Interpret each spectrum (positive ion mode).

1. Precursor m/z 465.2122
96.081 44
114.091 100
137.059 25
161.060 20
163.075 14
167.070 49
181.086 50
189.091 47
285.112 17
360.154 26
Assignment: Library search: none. Formula: undetermined. Small ions: 96.081 C6H10N+. tR 2.5 min.

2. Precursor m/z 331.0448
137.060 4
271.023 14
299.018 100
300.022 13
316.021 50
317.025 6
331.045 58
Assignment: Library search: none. Formula: undetermined. tR 2.5 min.

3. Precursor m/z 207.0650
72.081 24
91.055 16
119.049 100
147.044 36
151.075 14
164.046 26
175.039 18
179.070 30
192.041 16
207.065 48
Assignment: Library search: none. Formula: undetermined. Small ions: 91.055 C7H7+, 72.081 C4H10N+. Often a marker: 91.055 (benzyl or tropylium); isomers are possible. tR 2.6 min.

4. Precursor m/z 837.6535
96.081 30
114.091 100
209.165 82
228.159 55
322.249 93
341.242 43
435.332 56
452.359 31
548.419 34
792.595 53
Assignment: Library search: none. Formula: undetermined. Small ions: 96.081 C6H10N+. tR 2.4 min.

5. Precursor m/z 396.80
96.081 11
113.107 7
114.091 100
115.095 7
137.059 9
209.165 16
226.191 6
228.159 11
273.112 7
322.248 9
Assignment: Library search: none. Formula: undetermined. Small ions: 113.107 C6H13N2+, 96.081 C6H10N+. tR 2.5 min.

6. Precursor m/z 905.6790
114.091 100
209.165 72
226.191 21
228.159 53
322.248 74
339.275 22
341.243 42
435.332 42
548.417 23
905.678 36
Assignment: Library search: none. Formula: undetermined. tR 2.5 min.

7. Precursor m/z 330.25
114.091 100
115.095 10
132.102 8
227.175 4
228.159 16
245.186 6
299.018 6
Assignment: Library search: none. Formula: undetermined. tR 2.6 min.

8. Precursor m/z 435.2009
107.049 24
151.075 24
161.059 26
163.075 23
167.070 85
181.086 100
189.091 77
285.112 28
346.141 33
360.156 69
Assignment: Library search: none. Formula: undetermined. tR 2.4 min.

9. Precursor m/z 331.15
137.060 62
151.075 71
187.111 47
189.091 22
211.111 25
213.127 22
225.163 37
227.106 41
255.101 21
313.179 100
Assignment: Probably not a sample metabolite as such: calcium adduct ion, CaC14H29NO3S+. Confidence 0.54. tR 2.6 min.

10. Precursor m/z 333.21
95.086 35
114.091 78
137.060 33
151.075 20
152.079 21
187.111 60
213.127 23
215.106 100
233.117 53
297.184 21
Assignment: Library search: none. Formula: undetermined. Small ions: 95.086 C7H11+. tR 2.6 min.

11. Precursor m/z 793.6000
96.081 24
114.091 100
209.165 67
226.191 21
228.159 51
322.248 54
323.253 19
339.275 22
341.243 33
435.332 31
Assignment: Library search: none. Formula: undetermined. Small ions: 96.081 C6H10N+. tR 2.4 min.

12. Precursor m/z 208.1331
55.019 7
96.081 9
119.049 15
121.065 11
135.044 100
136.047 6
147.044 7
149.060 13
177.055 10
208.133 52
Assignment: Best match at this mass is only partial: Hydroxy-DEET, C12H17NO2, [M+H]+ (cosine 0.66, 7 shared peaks). Formula: undetermined. Small ions: 96.081 C6H10N+, 55.019 C3H3O+. tR 2.4 min.

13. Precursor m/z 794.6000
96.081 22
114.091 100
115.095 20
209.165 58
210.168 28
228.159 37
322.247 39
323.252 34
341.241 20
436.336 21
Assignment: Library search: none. Formula: undetermined. Small ions: 96.081 C6H10N+. tR 2.4 min.

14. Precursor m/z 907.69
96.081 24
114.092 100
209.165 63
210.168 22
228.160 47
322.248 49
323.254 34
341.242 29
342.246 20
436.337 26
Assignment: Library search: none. Formula: undetermined. Small ions: 96.081 C6H10N+. tR 2.5 min.

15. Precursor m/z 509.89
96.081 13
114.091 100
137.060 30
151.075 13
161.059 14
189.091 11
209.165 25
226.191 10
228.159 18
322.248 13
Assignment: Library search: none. Formula: undetermined. Small ions: 96.081 C6H10N+. tR 2.6 min.

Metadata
Organism or sample type: Euphorbiaceae
Instrument: Q-Exactive Plus
Preparation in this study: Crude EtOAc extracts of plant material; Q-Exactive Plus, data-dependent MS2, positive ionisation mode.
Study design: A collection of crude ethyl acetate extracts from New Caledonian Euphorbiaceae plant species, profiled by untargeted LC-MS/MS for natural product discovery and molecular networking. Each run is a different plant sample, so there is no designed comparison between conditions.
Sample metadata: material: plant crude extract; extract: ethyl acetate; method: Q-Exactive Plus, ddMS2, positive mode; setting: New Caledonia
Dataset: New Caledonian Euphorbiaceae part1
